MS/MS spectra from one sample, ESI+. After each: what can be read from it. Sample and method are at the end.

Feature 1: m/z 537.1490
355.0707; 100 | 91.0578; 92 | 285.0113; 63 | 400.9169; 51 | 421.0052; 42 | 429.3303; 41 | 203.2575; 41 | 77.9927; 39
Likely siloxane background ion. This scan alone may not settle the call. tR 39 s.

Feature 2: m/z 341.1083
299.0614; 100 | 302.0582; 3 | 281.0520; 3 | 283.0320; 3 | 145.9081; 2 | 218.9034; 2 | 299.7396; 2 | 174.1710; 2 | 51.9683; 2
Likely siloxane background ion. tR 50 s.

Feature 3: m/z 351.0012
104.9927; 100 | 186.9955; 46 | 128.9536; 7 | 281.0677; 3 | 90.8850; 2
Probably not a sample metabolite as such: salt cluster ion, C8H12O8Na5+. tR 36 s.

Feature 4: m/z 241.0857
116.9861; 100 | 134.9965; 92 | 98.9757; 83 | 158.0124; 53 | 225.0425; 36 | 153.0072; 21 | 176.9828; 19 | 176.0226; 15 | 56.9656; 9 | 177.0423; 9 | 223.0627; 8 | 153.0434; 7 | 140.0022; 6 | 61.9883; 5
Probably not a sample metabolite as such: calcium adduct ion, CaC9H17N2O3+. The spectrum may be mixed. tR 43 s.

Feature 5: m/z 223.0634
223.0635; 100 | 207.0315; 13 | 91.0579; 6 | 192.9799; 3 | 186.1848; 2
Likely siloxane background ion. This scan alone may not settle the call. tR 42 s.

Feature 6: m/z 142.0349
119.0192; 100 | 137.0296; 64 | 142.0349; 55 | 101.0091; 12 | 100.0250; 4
Probably not a sample metabolite as such: magnesium adduct ion, MgC4H8NO3+. tR 45 s.

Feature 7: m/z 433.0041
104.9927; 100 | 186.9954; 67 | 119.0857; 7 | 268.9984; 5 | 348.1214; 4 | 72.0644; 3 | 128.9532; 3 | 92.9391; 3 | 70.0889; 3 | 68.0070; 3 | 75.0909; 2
Probably not a sample metabolite as such: salt cluster ion, C10H15O10Na6+. tR 41 s.

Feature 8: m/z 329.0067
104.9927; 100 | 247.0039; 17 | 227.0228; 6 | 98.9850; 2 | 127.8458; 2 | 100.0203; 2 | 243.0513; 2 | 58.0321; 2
Ranked ion formulas (unconfirmed): C9H12N2NaO6P2+ 0.08. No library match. tR 44 s.

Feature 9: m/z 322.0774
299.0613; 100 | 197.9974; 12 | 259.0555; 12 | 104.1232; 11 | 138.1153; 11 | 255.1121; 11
Likely siloxane background ion. This scan alone may not settle the call. tR 37 s.

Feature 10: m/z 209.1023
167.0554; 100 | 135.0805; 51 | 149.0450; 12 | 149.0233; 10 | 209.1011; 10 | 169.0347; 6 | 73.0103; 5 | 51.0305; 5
Best ion formula, uncertain: C8H17O6+. tR 36 s.
Assigned peaks: 149.0450: C5H9O5+ loss of C3H8O; 167.0554: C5H11O6+ loss of C3H6; 209.1011: C8H17O6+ precursor
Chance of each structure for C8H16O6 [M+H]+: propan-2-yl (2S,3R,4R)-2,3,4,5-tetrahydroxypentanoate, CC(C)OC(=O)C(O)C(O)C(O)CO: 0.19; something else: 0.81

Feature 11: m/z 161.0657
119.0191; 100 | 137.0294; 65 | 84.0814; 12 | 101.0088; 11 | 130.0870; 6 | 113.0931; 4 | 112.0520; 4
Probably not a sample metabolite as such: magnesium adduct ion, MgC5H13O4+. tR 37 s.

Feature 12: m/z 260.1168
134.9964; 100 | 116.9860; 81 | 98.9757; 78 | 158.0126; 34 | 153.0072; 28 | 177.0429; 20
Probably not a sample metabolite as such: calcium adduct ion, CaC10H22NO4+. tR 43 s.

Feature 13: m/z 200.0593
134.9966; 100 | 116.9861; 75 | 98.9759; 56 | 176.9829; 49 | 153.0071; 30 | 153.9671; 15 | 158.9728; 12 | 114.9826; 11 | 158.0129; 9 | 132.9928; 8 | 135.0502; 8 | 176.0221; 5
Probably not a sample metabolite as such: calcium adduct ion, CaC8H13N2Na+. tR 41 s.

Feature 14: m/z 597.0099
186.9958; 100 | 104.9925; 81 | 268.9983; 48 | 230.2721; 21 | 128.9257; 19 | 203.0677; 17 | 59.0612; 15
Probably not a sample metabolite as such: salt cluster ion, C14H21O14Na8+. tR 40 s.

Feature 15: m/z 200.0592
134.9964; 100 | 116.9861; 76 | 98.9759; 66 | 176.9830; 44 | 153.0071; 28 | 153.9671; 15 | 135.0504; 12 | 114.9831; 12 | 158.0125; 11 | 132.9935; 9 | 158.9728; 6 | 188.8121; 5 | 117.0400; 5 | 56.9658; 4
Probably not a sample metabolite as such: calcium adduct ion, CaC8H13N2Na+. tR 50 s.

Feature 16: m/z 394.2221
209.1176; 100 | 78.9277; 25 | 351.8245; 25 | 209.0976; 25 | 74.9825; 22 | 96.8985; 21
Likely Bisphenol A bis(2,3-dihydroxypropyl) ether, CC(C)(c1ccc(OCC(O)CO)cc1)c1ccc(OCC(O)CO)cc1 (C21H28O6, [M+NH4]+). This scan alone may not settle the call. tR 38 s.
Assigned peaks: 209.0976: C15H13O+; 209.1176: C12H17O3+ from *C(C)(C)c1ccc(OCC(O)CO)cc1
Chance of each structure for C21H28O6 [M+NH4]+: Bisphenol A bis(2,3-dihydroxypropyl) ether, CC(C)(c1ccc(OCC(O)CO)cc1)c1ccc(OCC(O)CO)cc1: 0.84; something else: 0.16

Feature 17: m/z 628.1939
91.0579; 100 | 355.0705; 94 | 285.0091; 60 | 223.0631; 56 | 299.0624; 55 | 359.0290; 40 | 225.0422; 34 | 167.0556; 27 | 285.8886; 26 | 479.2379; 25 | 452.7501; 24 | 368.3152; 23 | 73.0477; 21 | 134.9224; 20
Likely siloxane background ion. tR 39 s.

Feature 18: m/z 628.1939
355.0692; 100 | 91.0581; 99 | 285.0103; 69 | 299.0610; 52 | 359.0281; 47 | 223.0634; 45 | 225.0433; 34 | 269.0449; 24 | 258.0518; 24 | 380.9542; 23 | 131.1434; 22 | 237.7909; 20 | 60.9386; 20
Likely siloxane background ion. tR 51 s.

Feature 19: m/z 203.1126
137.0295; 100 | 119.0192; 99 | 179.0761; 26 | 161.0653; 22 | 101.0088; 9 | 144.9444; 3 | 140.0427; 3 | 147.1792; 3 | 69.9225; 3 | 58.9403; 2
Probably not a sample metabolite as such: magnesium adduct ion, MgC8H19O4+. tR 44 s.

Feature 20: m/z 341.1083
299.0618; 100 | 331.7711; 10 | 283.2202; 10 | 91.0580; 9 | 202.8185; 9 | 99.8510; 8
Best ion formula, uncertain: C12H21O11+. This scan alone may not settle the call. tR 41 s.
Assigned peaks: 299.0618: C9H15O11+ loss of C3H6

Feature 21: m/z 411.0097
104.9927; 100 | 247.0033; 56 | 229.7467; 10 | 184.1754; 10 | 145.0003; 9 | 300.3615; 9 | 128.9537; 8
Ranked ion formulas (unconfirmed): C10H13N4O10P2+ 0.33. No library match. tR 49 s.

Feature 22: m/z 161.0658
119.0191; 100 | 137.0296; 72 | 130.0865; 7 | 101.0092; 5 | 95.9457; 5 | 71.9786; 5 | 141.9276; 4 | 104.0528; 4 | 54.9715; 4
Probably not a sample metabolite as such: magnesium adduct ion, MgC5H13O4+. tR 48 s.

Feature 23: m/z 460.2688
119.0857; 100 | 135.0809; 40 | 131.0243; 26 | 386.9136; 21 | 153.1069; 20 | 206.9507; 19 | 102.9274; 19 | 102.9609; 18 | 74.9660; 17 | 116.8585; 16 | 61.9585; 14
No confident formula. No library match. tR 42 s.

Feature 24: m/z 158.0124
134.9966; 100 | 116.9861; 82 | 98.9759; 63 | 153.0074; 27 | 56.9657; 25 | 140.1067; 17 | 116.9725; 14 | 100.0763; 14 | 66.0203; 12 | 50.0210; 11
Likely inorganic or metal-containing ion. The spectrum may be mixed. tR 50 s.

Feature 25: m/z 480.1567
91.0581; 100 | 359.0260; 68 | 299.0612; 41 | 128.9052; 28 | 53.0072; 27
Likely siloxane background ion. tR 45 s.

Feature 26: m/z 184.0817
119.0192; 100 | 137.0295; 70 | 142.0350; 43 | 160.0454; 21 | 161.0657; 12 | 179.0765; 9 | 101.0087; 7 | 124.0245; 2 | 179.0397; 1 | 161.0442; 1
Probably not a sample metabolite as such: magnesium adduct ion, MgC7H14NO3+. tR 44 s.

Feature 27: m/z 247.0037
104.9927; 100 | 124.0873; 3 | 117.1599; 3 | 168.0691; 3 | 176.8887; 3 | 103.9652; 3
Ranked ion formulas (unconfirmed): C5H12O7PS+ 0.12. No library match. tR 49 s.

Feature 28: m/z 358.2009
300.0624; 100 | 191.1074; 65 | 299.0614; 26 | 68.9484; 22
The ion is C21H28NO4+. This scan alone may not settle the call. Some main peaks are unassigned, so the spectrum may be mixed. tR 49 s.

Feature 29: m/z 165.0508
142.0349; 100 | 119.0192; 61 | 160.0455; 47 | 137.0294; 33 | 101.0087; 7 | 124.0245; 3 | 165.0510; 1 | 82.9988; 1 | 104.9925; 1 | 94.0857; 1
Probably not a sample metabolite as such: magnesium adduct ion, MgC6H9N2O2+. tR 38 s.

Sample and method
Species: Homo sapiens
Mass spectrometer: Thermo Scientific Q Exactive Orbitrap
Sample metadata: method: lipidomics positive mode; material: cerebrospinal fluid; time: run-in start (before transplantation); clinical group: secondary progressive multiple sclerosis; treatment: intracerebroventricular transplantation of allogeneic neural stem cells; time group: START
Data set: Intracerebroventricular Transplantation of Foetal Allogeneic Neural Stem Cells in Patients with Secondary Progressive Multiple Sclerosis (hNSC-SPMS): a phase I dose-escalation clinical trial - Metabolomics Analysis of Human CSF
